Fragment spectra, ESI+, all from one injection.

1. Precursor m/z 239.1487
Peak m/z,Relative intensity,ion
59.050,82,C3H7O+
73.029,164,C3H5O2+
84.960,369,
89.060,999,C4H9O2+
102.971,29,
105.033,153,C7H5O+
107.071,24,
133.086,440,C6H13O3+
151.097,35,
163.076,123,
177.112,26,
188.956,28,
192.985,83,
195.123,320,C8H19O5+ (loss of C2H4O)
206.967,31,
216.951,292,
234.961,306,
239.149,70,C10H23O6+ (precursor)
Tentatively pentaethylene glycol, OCCOCCOCCOCCOCCO (C10H22O6, [M+H]+). Class: Organooxygen compounds. Elutes at 13 s.
Structure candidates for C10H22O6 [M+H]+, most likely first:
pentaethylene glycol, OCCOCCOCCOCCOCCO, p=0.69
none of these, p=0.31

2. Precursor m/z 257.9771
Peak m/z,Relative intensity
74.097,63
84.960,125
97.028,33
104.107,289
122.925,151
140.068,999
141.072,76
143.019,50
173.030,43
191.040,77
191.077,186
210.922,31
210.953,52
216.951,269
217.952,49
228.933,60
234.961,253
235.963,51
Likely inorganic or metal-containing ion. A better scan would help confirm this. Elutes at 15 s.

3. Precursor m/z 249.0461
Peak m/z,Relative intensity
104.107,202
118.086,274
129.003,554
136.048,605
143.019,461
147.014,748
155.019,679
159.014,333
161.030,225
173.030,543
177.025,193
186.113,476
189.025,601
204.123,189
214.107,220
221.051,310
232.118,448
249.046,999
Mass differences fit CO to 221.051, C2H4O2 to 189.025. Ranked ion formulas (unconfirmed): C6H9N4O7+ 0.19. Elutes at 16 s.

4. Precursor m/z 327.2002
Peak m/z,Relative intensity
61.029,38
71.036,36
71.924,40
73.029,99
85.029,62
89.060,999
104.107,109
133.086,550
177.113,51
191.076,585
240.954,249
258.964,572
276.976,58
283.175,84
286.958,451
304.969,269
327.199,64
Best ion formula, uncertain: C14H31O8+. A better scan would help confirm this. Elutes at 14 s.

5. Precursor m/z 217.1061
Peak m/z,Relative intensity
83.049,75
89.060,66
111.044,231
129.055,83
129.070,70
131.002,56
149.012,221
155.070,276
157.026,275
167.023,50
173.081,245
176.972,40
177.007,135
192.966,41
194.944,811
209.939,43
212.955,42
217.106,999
Ion formula C10H17O5+; adduct and structure open. A better scan would help confirm this. Elutes at 6 s.

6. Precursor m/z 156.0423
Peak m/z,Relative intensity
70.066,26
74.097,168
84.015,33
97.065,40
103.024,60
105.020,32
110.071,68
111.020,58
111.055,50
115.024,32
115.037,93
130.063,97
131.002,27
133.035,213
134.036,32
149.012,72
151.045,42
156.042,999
Best ion formula, uncertain: C3H11NO4P+. This spectrum alone may not be enough to confirm it. Elutes at 16 s.

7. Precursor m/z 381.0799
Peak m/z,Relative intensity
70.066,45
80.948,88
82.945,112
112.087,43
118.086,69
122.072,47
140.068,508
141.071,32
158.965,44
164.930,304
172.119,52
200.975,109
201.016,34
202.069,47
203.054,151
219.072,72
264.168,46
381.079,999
Best ion formula, uncertain: C12H22KO11+. A better scan would help confirm this. Elutes at 17 s.

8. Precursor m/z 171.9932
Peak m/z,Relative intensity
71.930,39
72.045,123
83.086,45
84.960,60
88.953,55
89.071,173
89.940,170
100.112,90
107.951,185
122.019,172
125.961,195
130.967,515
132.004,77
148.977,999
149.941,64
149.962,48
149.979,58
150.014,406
Likely inorganic or metal-containing ion. Elutes at 6 s.

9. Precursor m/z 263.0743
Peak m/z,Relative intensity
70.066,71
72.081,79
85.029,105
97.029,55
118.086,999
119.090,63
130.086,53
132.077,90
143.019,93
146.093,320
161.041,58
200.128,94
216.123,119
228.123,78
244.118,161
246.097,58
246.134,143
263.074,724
Small ions: 97.029 C5H5O2+, 85.029 C4H5O2+, 72.081 C4H10N+, 70.066 C4H8N+. Elutes at 18 s.

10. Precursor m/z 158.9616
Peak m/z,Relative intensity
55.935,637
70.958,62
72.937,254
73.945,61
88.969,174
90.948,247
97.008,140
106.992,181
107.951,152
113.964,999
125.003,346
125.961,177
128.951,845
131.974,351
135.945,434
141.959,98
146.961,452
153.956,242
Likely inorganic or metal-containing ion. Elutes at 4 s.

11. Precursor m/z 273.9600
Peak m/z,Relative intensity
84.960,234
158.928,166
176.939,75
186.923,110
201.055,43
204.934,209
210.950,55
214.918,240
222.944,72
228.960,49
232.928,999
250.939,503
Likely inorganic or metal-containing ion. Elutes at 11 s.

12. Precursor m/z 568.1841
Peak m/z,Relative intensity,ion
126.056,13,C6H8NO2+
138.056,11,C7H8NO2+
140.068,44,C5H11NNaO2+
167.043,64,
203.052,33,C6H12NaO6+
207.025,16,
225.036,57,
226.069,36,C8H13NNaO5+
227.077,104,C7H15O8+
244.079,46,C8H15NNaO6+
245.050,14,C6H13O10+
347.096,50,
365.104,116,C12H22NaO11+
366.113,11,
406.133,33,C14H25NNaO11+
467.138,31,
550.171,30,
568.186,999,C20H35NNaO16+ (precursor)
Tentatively alpha-Man-(1->3)-Man-(1->4)-GlcNAc, CC(=O)NC1C(O)OC(CO)C(OC2OC(CO)C(O)C(OC3OC(CO)C(O)C(O)C3O)C2O)C1O or a related isomer (C20H35NO16, [M+Na]+). Elutes at 18 s.
Structure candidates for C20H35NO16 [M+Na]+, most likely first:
alpha-Man-(1->3)-Man-(1->4)-GlcNAc, CC(=O)NC1C(O)OC(CO)C(OC2OC(CO)C(O)C(OC3OC(CO)C(O)C(O)C3O)C2O)C1O, p=0.08
CC(=O)NC1C(O)OC(CO)C(OC2OC(C(O)CO)C(O)C2OC2OC(CO)C(O)C(O)C2O)C1O, p=0.06
alpha-Gal-(1->3)-Gal-(1->3)-GlcNAc, CC(=O)NC1C(O)OC(CO)C(O)C1OC1OC(CO)C(O)C(OC2OC(CO)C(O)C(O)C2O)C1O, p=0.03
alpha-Gal-(1->4)-Gal-(1->4)-GlcNAc, CC(=O)NC1C(O)OC(CO)C(OC2OC(CO)C(OC3OC(CO)C(O)C(O)C3O)C(O)C2O)C1O, p=0.03
none of these, p=0.80

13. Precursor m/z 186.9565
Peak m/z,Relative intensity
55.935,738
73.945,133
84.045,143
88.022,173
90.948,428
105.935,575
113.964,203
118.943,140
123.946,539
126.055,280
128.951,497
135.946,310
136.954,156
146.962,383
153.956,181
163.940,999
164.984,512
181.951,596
Likely inorganic or metal-containing ion. Elutes at 5 s.

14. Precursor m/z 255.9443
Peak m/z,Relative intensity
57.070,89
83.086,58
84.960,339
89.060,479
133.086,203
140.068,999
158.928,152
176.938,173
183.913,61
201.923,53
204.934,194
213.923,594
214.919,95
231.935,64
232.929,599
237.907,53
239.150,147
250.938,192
Likely inorganic or metal-containing ion. Elutes at 9 s.

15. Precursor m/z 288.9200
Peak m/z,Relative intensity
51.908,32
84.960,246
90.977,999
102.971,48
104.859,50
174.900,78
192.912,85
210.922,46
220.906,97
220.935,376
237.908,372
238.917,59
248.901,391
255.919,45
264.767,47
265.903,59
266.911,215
Likely inorganic or metal-containing ion. Elutes at 6 s.

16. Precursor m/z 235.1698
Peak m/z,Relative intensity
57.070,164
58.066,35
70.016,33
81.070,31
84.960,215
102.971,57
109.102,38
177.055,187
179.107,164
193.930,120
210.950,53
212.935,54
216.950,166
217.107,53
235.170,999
Best ion formula, uncertain: C15H23O2+. Elutes at 13 s.

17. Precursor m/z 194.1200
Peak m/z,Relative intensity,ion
58.066,151,C3H8N+
87.044,25,C4H7O2+
89.060,325,
107.049,26,C7H7O+ (loss of C4H9NO)
107.070,22,
131.002,28,
133.086,73,
135.044,437,C8H7O2+ (loss of C3H9N)
136.048,45,
141.971,15,
142.978,17,
149.012,67,
149.059,9,
164.985,31,
167.023,15,
170.973,33,
177.007,24,
194.118,999,C11H16NO2+ (precursor)
Ion C11H16NO2+, likely [M+H]+ of C11H15NO2; structure open. Elutes at 13 s.
Structure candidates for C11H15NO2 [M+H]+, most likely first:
Butyl 4-aminobenzoate, CCCCOC(=O)c1ccc(N)cc1, p=0.20
pentyl pyridine-4-carboxylate, CCCCCOC(=O)c1ccncc1, p=0.04
none of these, p=0.76

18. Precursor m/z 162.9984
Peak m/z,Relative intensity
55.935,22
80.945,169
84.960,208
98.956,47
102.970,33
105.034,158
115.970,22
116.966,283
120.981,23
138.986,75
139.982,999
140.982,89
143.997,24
Likely inorganic or metal-containing ion. Elutes at 5 s.

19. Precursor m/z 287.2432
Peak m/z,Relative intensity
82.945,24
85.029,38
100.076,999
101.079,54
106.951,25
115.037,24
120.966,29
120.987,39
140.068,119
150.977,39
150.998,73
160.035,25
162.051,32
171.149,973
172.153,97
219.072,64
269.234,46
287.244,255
Small ions: 171.149 C9H19N2O+, 100.076 C5H10NO+. Ranked ion formulas (unconfirmed): C14H31N4O2+ 0.32. Elutes at 16 s.

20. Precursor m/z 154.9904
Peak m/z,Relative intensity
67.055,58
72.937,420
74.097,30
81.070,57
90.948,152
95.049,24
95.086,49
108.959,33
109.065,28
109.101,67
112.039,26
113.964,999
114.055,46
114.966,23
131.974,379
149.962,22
Likely inorganic or metal-containing ion. Elutes at 7 s.

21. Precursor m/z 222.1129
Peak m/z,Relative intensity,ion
58.066,433,C3H8N+
59.073,55,
73.029,270,C3H5O2+
89.060,119,
90.977,244,
91.054,120,C7H7+
119.049,455,C8H7O+
120.052,43,
133.086,67,
135.044,78,C8H7O2+ (loss of C4H9NO)
149.024,74,C8H5O3+ (loss of C4H11N)
161.096,25,C11H13O+ (loss of CH3NO2)
163.039,165,C9H7O3+ (loss of C3H9N)
176.981,40,
178.123,526,C11H16NO+ (loss of CO2)
179.126,55,
199.997,41,
222.113,999,C12H16NO3+ (precursor)
Best ion formula, uncertain: C12H16NO3+. Elutes at 5 s.

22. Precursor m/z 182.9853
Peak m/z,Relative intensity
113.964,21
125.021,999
Probably not a sample metabolite as such: iron adduct ion, FeC5H7N2O2+. A better scan would help confirm this. Elutes at 15 s.

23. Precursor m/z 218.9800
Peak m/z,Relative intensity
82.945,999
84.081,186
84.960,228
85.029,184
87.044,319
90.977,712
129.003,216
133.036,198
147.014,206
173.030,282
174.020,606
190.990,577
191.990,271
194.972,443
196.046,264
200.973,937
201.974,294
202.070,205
No confident match or formula. Elutes at 14 s.

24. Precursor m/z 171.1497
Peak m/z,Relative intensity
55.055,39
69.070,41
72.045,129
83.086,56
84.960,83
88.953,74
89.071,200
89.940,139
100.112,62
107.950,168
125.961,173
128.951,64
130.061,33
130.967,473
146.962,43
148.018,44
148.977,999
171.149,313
Best ion formula, uncertain: C9H19N2O+. Some main peaks are unassigned, so the spectrum may be mixed. Elutes at 9 s.

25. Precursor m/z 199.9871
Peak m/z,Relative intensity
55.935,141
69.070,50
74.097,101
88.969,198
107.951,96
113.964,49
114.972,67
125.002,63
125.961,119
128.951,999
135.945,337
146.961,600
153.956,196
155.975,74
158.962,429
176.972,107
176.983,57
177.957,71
Likely inorganic or metal-containing ion. Elutes at 5 s.

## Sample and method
Species: Homo sapiens
Instrument: Q Exactive
Extract: ethanol-water (9:1)
Time: day 2
Material: feces
Method: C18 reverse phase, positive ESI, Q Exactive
